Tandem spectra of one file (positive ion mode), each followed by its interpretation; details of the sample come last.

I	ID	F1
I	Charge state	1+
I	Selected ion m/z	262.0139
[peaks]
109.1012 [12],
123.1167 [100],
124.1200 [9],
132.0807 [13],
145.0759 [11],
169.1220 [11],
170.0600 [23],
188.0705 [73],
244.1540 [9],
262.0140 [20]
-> No confident match or formula. Retention 1.6 min.

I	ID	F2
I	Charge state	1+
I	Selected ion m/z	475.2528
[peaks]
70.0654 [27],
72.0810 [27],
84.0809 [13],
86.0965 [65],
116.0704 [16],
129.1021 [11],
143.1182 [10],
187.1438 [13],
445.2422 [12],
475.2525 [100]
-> Mass differences fit CH2O to 445.2422. Small ions: 116.0704 C5H10NO2+, 86.0965 C5H12N+, 84.0809 C5H10N+, 72.0810 C4H10N+, 70.0654 C4H8N+. Retention 1.9 min.

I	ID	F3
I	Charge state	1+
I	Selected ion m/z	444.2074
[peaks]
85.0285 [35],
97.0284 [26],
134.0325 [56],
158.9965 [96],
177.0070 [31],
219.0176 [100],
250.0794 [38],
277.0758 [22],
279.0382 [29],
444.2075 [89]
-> Small ions: 85.0285 C4H5O2+. Retention 0.3 min.

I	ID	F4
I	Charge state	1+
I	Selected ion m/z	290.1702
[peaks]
70.0654 [24] = C4H8N+,
84.0807 [42] = C5H10N+,
86.0602 [44] = C4H8NO+,
86.0965 [58] = C5H12N+,
90.9766 [24],
105.0699 [33] = C8H9+,
131.0814 [100] = C5H11N2O2+,
132.0655 [38] = C5H10NO3+,
132.1018 [32] = C6H14NO2+,
159.0765 [57] = C6H11N2O3+
-> C12H24N3O5+; most likely C12H23N3O5 as [M+H]+. No structure assigned. A better scan would help confirm this. Confidence 0.88. Retention 0.9 min.
Possible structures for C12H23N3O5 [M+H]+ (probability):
  Thr-Gly-Leu, CC(C)CC(NC(=O)CNC(=O)C(N)C(C)O)C(=O)O (6%)
  Thr-Gly-Ile, CCC(C)C(NC(=O)CNC(=O)C(N)C(C)O)C(=O)O (4%)
  something else (90%)

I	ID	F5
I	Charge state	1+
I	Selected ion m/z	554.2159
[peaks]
70.0654 [18] = C4H8N+,
72.0810 [55] = C4H10N+,
86.0961 [14] = C5H12N+,
100.0758 [18] = C5H10NO+,
221.1278 [14] = C12H17N2O2+,
222.1124 [100] = C12H16NO3+,
293.1848 [16] = C16H25N2O3+,
310.2105 [25] = C16H28N3O3+,
474.2588 [70] = C25H36N3O6+ loss of SO3,
475.2635 [20]
-> C25H36N3O9S+; most likely C25H35N3O9S as [M+H]+. No structure assigned. A better scan would help confirm this. Confidence 0.72. Retention 1.9 min.

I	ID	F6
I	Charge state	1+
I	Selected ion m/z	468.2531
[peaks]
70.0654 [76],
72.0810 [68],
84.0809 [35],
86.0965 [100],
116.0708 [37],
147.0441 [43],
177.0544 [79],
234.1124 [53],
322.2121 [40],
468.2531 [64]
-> Small ions: 116.0708 C5H10NO2+, 86.0965 C5H12N+, 84.0809 C5H10N+, 72.0810 C4H10N+, 70.0654 C4H8N+. Retention 2.6 min.

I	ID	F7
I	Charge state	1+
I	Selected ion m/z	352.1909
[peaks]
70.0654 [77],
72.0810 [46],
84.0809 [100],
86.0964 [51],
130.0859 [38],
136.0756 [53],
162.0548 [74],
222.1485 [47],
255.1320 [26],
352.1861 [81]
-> Small ions: 86.0964 C5H12N+, 84.0809 C5H10N+, 72.0810 C4H10N+, 70.0654 C4H8N+. Retention 1.5 min.

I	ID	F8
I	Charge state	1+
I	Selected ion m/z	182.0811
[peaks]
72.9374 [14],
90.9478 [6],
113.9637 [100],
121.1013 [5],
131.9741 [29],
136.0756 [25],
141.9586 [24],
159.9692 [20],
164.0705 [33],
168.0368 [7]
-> Tentative composition C9H12NO3+. Much of the strong signal is not assigned to this ion. Retention 2.7 min.

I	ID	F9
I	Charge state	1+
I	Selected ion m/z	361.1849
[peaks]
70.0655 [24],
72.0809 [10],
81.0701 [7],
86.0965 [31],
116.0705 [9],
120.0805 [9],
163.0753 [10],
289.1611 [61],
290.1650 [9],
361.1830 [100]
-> Small ions: 120.0805 C8H10N+, 116.0705 C5H10NO2+, 86.0965 C5H12N+, 81.0701 C6H9+, 72.0809 C4H10N+, 70.0655 C4H8N+. Retention 2.5 min.

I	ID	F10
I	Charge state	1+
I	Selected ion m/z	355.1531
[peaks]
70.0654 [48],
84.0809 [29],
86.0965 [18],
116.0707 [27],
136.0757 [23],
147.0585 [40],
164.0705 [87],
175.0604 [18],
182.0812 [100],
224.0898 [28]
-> Small ions: 116.0707 C5H10NO2+, 86.0965 C5H12N+, 84.0809 C5H10N+, 70.0654 C4H8N+. Retention 0.6 min.

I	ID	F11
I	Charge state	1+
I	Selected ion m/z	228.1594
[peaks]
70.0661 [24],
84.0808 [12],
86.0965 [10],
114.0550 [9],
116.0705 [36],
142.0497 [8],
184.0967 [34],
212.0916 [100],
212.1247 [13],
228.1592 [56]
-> Tentative composition C12H22NO3+. Retention 0.5 min.

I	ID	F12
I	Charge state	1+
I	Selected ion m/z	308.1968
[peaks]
70.0654 [6] = C4H8N+,
72.0810 [5] = C4H10N+,
84.0808 [7] = C5H10N+,
86.0964 [8] = C5H12N+,
137.1074 [15] = C8H13N2+,
203.0810 [5],
225.0630 [10],
264.2071 [11] = C15H26N3O+ loss of CO2,
266.1854 [8] = C14H24N3O2+ loss of C2H2O,
308.1959 [100] = precursor
-> Ion formula C16H26N3O3+; adduct and structure open. A better scan would help confirm this. Confidence 0.90. Retention 0.7 min.

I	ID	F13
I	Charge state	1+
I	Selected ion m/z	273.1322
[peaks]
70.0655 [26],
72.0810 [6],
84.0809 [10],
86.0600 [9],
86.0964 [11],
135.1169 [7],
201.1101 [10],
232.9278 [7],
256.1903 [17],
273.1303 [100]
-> Small ions: 135.1169 C10H15+, 86.0964 C5H12N+, 86.0600 C4H8NO+, 84.0809 C5H10N+, 72.0810 C4H10N+, 70.0655 C4H8N+. Retention 2.2 min.

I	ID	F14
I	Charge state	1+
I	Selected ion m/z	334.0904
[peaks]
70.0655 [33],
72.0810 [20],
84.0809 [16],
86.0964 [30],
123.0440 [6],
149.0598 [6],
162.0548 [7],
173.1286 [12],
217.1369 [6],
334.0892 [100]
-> Small ions: 86.0964 C5H12N+, 84.0809 C5H10N+, 72.0810 C4H10N+, 70.0655 C4H8N+. Retention 1.4 min.

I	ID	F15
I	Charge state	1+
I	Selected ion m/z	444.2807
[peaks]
59.0496 [74] = C3H7O+,
70.0654 [30],
72.0810 [25],
86.0965 [61],
89.0599 [24] = C4H9O2+,
103.0753 [15] = C5H11O2+,
116.0708 [19],
131.0702 [100] = C6H11O3+,
133.0858 [23] = C6H13O3+,
206.1176 [24] = C12H16NO2+
-> Tentative composition C19H42NO10+. A better scan would help confirm this. Confidence 0.89. Retention 2.7 min.

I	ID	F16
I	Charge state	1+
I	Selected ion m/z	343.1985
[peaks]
70.0654 [100] = C4H8N+,
72.0810 [26] = C4H10N+,
84.0444 [19] = C4H6NO+,
84.0809 [32] = C5H10N+,
101.0709 [55] = C4H9N2O+,
116.0705 [43] = C5H10NO2+,
211.1076 [22] = C10H15N2O3+,
226.1188 [25] = C10H16N3O3+,
227.1026 [31] = C10H15N2O4+,
245.1132 [20] = C10H17N2O5+ loss of C5H10N2
-> C15H27N4O5+; most likely C15H26N4O5 as [M+H]+. No structure assigned. Confidence 0.78. Retention 0.4 min.

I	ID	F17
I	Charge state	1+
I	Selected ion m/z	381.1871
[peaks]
70.0654 [26] = C4H8N+,
72.0811 [38] = C4H10N+,
74.0603 [28] = C3H8NO+,
84.0809 [27] = C5H10N+,
86.0966 [45] = C5H12N+,
116.0704 [31] = C5H10NO2+,
120.0808 [40] = C8H10N+,
136.0756 [100] = C8H10NO+,
222.0969 [35] = C8H16NO6+,
235.1439 [47] = C13H19N2O2+
-> C15H29N2O9+; most likely C15H28N2O9 as [M+H]+. No structure assigned. A better scan would help confirm this. Confidence 0.78. Retention 0.7 min.

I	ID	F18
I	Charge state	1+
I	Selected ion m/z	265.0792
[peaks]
86.0965 [4] = C5H12N+,
99.0441 [3],
117.0545 [8] = C5H9O3+ (*C1CC(O)C(CO)O1),
149.0322 [9] = C5H6N2NaO2+,
150.0774 [100],
200.1280 [10],
228.1228 [5],
246.1336 [9],
265.0791 [11] = precursor
-> Likely Thymidine, Cc1cn(C2CC(O)C(CO)O2)c(=O)[nH]c1=O (C10H14N2O5, [M+Na]+). Class: Pyrimidine nucleosides. Confidence 0.71. Retention 0.5 min.
Possible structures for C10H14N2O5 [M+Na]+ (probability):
  Thymidine, Cc1cn(C2CC(O)C(CO)O2)c(=O)[nH]c1=O (71%)
  CC=C1C(=O)NC(=O)N1C1CC(O)C(CO)O1 (4%)
  CC(=O)C1=NC(=O)N(C2CC(O)C(CO)O2)C1 (4%)
  something else (21%)

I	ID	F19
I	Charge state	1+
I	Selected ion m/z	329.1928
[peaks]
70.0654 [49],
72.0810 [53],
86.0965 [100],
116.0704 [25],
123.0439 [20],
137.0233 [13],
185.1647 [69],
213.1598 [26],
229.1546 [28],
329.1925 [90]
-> Small ions: 116.0704 C5H10NO2+, 86.0965 C5H12N+, 72.0810 C4H10N+, 70.0654 C4H8N+. Retention 1.9 min.

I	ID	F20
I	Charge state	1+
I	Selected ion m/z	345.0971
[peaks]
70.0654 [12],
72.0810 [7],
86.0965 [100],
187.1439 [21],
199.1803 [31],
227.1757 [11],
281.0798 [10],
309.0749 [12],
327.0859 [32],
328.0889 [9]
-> Mass differences fit H2O to 327.0859, 2 H2O to 309.0749. Small ions: 86.0965 C5H12N+, 72.0810 C4H10N+, 70.0654 C4H8N+. Retention 2.2 min.

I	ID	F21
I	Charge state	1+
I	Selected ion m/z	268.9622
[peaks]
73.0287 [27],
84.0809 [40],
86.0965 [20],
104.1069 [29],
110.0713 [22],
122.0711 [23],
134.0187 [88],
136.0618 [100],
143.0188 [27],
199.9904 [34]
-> No annotation. Retention 0.3 min.

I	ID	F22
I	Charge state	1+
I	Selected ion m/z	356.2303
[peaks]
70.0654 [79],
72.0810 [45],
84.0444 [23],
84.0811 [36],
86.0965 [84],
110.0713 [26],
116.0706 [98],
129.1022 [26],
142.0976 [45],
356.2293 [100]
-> Small ions: 116.0706 C5H10NO2+, 86.0965 C5H12N+, 84.0811 C5H10N+, 84.0444 C4H6NO+, 72.0810 C4H10N+, 70.0654 C4H8N+. Retention 1.9 min.

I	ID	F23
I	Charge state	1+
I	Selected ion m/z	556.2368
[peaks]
70.0654 [10] = C4H8N+,
81.0336 [16] = C5H5O+,
126.0548 [15] = C6H8NO2+,
136.0618 [30],
138.0549 [33] = C7H8NO2+,
168.0656 [20] = C8H10NO3+,
227.1026 [100] = C10H15N2O4+,
228.1056 [11],
297.1418 [12],
338.1098 [10] = C12H20NO10+
-> Tentative composition C21H38N3O14+. This ion alone may not settle the call. Confidence 0.52. Retention 0.6 min.

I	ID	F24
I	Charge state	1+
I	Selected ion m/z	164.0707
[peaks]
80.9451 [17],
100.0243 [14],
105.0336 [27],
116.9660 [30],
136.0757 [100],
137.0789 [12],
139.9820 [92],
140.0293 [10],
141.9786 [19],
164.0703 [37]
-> Tentative composition C9H10NO2+. This ion alone may not settle the call. Much of the strong signal is not assigned to this ion. Retention 2.7 min.

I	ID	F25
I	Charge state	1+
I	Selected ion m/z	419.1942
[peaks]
70.0654 [71] = C4H8N+,
72.0811 [60] = C4H10N+,
84.0809 [50] = C5H10N+,
86.0965 [100] = C5H12N+,
110.0712 [24] = C5H8N3+,
116.0704 [44] = C5H10NO2+,
120.0808 [25] = C8H10N+,
129.1021 [27] = C6H13N2O+,
159.0915 [44] = C10H11N2+,
258.1595 [27] = C15H20N3O+
-> [M+H]+ of C20H26N4O6; a weak lead is CC(C)C(N)C(=O)NC(Cc1c[nH]c2ccccc12)C(=O)NC(CC(=O)O)C(=O)O or something close to it. Class: Polypeptides. Confidence 0.52. Retention 1.8 min.
Possible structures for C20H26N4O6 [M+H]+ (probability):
  CC(C)C(N)C(=O)NC(Cc1c[nH]c2ccccc12)C(=O)NC(CC(=O)O)C(=O)O (11%)
  CC(C)C(NC(=O)C(N)Cc1c[nH]c2ccccc12)C(=O)NC(CC(=O)O)C(=O)O (3%)
  something else (86%)

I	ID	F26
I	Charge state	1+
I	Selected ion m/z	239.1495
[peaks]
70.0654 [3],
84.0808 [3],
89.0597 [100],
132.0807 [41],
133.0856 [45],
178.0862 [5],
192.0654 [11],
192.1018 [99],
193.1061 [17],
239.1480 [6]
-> Likely pentaethylene glycol, OCCOCCOCCOCCOCCO (C10H22O6, [M+H]+). Retention 1.0 min.

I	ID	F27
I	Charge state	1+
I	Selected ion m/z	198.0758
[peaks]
70.0654 [20] = C4H8N+,
72.0810 [13],
74.0967 [13],
84.0809 [6] = C5H10N+,
110.0712 [51],
116.0705 [6] = C5H10NO2+ loss of C4H2O2,
124.0757 [13] = C7H10NO+ loss of C2H2O3,
152.0706 [9] = C8H10NO2+ loss of CH2O2,
170.0811 [15] = C8H12NO3+ loss of CO,
198.0760 [100] = precursor
-> C9H12NO4+; most likely C9H11NO4 as [M+H]+. No structure assigned. Confidence 0.82. Retention 0.5 min.
Possible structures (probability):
  Succinyl-L-proline, O=C(O)CCC(=O)N1CCCC1C(=O)O as [M+H-H2O]+ (9%)
  O=CC=CC(=O)N1CCCC1C(=O)O as [M+H]+ (in silico) (6%)
  2-(4-hydroxy-3,5-dimethyl-6-oxo-1H-pyridin-2-yl)acetic acid, Cc1c(O)nc(CC(=O)O)c(C)c1O as [M+H]+ (5%)
  something else (80%)

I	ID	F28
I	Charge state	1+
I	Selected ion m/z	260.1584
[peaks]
70.0654 [45] = C4H8N+,
72.0810 [12] = C4H10N+,
84.0808 [27] = C5H10N+,
86.0965 [100] = C5H12N+,
116.0705 [12] = C5H10NO2+,
129.1019 [9] = C6H13N2O+,
142.0862 [36] = C7H12NO2+,
157.1335 [61] = C8H17N2O+,
170.0811 [14] = C8H12NO3+ loss of C3H10N2O,
185.1287 [14] = C9H17N2O2+ loss of C2H5NO2
-> C11H22N3O4+; most likely C11H21N3O4 as [M+H]+. No structure assigned. A better scan would help confirm this. Confidence 0.75. Retention 0.5 min.

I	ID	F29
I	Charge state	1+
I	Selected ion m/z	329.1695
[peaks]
70.0654 [39] = C4H8N+,
72.0810 [28] = C4H10N+,
84.0809 [21] = C5H10N+,
86.0964 [100] = C5H12N+,
116.0706 [84] = C5H10NO2+,
124.0516 [22] = C7H8O2+•,
152.0705 [82] = C8H10NO2+,
170.0813 [95] = C8H12NO3+,
311.0907 [21],
311.1613 [16] = C15H23N2O5+ loss of H2O
-> C15H25N2O6+; most likely C15H24N2O6 as [M+H]+. No structure assigned. Class: Carboxylic acids and derivatives. Confidence 0.82. Retention 2.5 min.

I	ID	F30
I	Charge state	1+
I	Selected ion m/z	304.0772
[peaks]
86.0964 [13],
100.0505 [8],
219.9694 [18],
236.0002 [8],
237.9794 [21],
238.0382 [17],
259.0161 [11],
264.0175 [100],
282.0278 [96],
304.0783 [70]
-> Small ions: 86.0964 C5H12N+. Retention 1.6 min.

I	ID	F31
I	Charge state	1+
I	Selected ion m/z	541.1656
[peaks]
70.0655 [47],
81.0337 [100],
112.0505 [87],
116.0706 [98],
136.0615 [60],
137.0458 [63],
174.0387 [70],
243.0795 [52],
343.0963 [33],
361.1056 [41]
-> Small ions: 116.0706 C5H10NO2+, 70.0655 C4H8N+. Retention 0.5 min.

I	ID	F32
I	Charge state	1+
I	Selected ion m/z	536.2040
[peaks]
70.0654 [75] = C4H8N+,
72.0811 [89] = C4H10N+,
84.0808 [31] = C5H10N+,
86.0965 [72] = C5H12N+,
110.0713 [23] = C5H8N3+,
116.0703 [47] = C5H10NO2+,
129.1021 [24] = C6H13N2O+,
206.1177 [79] = C12H16NO2+,
277.1900 [43] = C16H25N2O2+,
294.2174 [100] = C16H28N3O2+
-> C25H34N3O8S+; most likely C25H33N3O8S as [M+H]+. No structure assigned. Confidence 0.79. Retention 1.9 min.

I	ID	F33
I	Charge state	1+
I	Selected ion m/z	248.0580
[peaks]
70.0653 [23] = C4H8N+,
81.0336 [23] = C5H5O+,
84.0809 [18] = C5H10N+,
86.0964 [46] = C5H12N+,
116.0703 [21] = C5H10NO2+,
144.0807 [20],
184.0429 [50] = C8H10NO2S+ loss of CH2O2 + H2O,
186.0215 [18] = C7H8NO3S+ loss of C2H6O2,
230.0478 [69] = C9H12NO4S+ loss of H2O,
248.0583 [100] = precursor
-> C9H14NO5S+; most likely C9H13NO5S as [M+H]+. No structure assigned. Confidence 0.89. Retention 0.7 min.

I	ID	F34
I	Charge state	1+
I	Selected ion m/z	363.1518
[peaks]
57.0704 [25] = C4H9+,
70.0654 [51] = C4H8N+,
86.0964 [63] = C5H12N+,
116.0708 [39] = C5H10NO2+,
120.0809 [28] = C8H10N+,
152.0709 [49] = C8H10NO2+,
166.0866 [40] = C9H12NO2+,
194.0812 [100] = C10H12NO3+,
293.0789 [33],
311.0914 [26]
-> C18H23N2O6+; most likely C18H22N2O6 as [M+H]+. No structure assigned. A better scan would help confirm this. Confidence 0.81. Retention 2.4 min.

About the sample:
Sample origin: Mus musculus
Mass spectrometer: Q Exactive
Method: C18 UHPLC, Q Exactive, positive mode
Strain: C57BL/6N
Material: feces
Title: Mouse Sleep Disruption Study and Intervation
